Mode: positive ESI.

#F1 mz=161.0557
54.975 (3), 56.943 (4), 58.987 (4), 69.037 (3), 72.938 (8), 73.938 (4), 74.024 (20, C2H4NO2+), 74.061 (23, C3H8NO+), 90.948 (4), 92.950 (3), 98.060 (16), 99.056 (100, C4H7N2O+), 100.903 (3), 102.019 (29, C3H4NO3+), 102.055 (4), 113.964 (14), 114.964 (10), 114.967 (17), 115.050 (5, C4H7N2O2+), 115.078 (4), 115.087 (5), 117.066 (4), 117.960 (5), 120.066 (11), 125.035 (5, C5H5N2O2+), 126.055 (4), 133.035 (13), 133.065 (6), 142.962 (4), 143.019 (7), 143.045 (5, C5H7N2O3+), 144.066 (22), 161.056 (72, C5H9N2O4+ (precursor))
Result: Best ion formula, uncertain: C5H9N2O4+. Retention 3.2 min.

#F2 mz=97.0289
60.987 (3), 69.034 (28, C4H5O+), 69.045 (17), 71.013 (3, C3H3O2+), 86.007 (3), 93.007 (3), 97.029 (100, C5H5O2+ (precursor))
Result: Ion C5H5O2+, likely [M+H]+ of C5H4O2; structure open. Retention 3.3 min.
Ranked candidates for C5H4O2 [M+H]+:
- 4-Pyrone, O=c1ccocc1, p=45%
- C#CC(=O)C=CO (in silico), p=5%
- C=COC#CC=O (in silico), p=3%
- not listed, p=47%

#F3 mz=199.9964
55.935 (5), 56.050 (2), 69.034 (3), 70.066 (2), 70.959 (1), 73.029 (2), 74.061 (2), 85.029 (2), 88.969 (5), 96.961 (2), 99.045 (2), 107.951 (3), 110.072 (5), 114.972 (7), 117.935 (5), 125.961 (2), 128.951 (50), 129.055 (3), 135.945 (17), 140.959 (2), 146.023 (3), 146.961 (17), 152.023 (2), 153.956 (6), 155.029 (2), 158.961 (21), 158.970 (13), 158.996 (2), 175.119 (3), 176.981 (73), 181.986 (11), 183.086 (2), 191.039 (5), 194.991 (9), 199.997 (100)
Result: Likely inorganic or metal-containing ion. Retention 3.3 min.

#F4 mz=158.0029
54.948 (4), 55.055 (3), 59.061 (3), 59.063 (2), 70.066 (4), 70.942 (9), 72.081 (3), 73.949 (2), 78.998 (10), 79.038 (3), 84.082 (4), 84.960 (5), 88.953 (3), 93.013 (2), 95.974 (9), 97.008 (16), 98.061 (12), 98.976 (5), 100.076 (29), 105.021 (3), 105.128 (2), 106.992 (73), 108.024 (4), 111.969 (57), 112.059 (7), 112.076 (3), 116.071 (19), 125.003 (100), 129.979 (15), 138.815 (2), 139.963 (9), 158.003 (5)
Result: No formula scored well. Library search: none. Retention 3.3 min.

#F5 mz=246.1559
70.066 (4, C4H8N+), 71.069 (3), 72.081 (44, C4H10N+), 84.045 (14, C4H6NO+), 99.056 (9, C4H7N2O+), 130.050 (39, C5H8NO3+), 143.081 (3), 147.077 (100, C5H11N2O3+), 156.036 (3), 170.045 (12), 171.077 (22, C7H11N2O3+), 174.847 (2), 175.118 (3), 183.076 (2), 188.103 (89, C7H14N3O3+), 191.039 (4), 194.786 (2), 200.044 (12), 209.049 (3), 228.135 (3), 229.082 (3), 229.118 (7), 246.157 (5, C9H20N5O3+ (precursor))
Result: Best ion formula, uncertain: C9H20N5O3+. The call may need more than this one scan. Retention 3.3 min.

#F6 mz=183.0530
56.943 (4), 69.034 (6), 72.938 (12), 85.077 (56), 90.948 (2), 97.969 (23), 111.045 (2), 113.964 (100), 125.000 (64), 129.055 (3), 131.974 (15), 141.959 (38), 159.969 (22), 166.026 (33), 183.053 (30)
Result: Composition C6H12KN2O2+; not identified further. This ion alone may not settle the call. Much of the strong signal is not assigned to this ion. Retention 3.3 min.

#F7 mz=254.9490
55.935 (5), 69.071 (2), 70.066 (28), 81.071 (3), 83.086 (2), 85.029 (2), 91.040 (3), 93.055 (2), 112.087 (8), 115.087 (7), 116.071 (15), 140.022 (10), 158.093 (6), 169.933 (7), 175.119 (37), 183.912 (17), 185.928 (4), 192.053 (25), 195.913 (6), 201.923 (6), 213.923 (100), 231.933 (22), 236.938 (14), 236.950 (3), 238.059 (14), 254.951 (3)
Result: Reads as iron adduct ion (FeC4H9NO6S+). Retention 3.3 min.

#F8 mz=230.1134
70.066 (15, C4H8N+), 72.081 (4), 87.056 (8, C3H7N2O+), 97.061 (2), 101.965 (2), 116.071 (29, C5H10NO2+), 125.071 (7, C6H9N2O+), 127.087 (11, C6H11N2O+), 140.023 (3), 153.065 (3), 155.082 (6, C7H11N2O2+), 170.056 (3), 171.076 (36, C7H11N2O3+), 173.092 (3), 195.077 (42, C9H11N2O3+), 196.061 (100), 212.103 (8, C9H14N3O3+), 213.087 (35, C9H13N2O4+), 221.050 (5), 230.113 (12, C9H16N3O4+ (precursor))
Result: Ion C9H16N3O4+, likely [M+H]+ of C9H15N3O4; structure open. Retention 3.3 min.
Ranked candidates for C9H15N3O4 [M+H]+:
- asparagylproline, NC(=O)CC(N)C(=O)N1CCCC1C(=O)O, p=58%
- not listed, p=42%

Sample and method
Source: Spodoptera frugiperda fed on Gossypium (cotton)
Mass spectrometer: Q Exactive
Preparation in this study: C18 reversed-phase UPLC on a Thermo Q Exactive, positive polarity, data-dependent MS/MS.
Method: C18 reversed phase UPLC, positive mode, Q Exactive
Material: larval midgut content
Study: Massive Cotton pos gutcontent faeces
Repository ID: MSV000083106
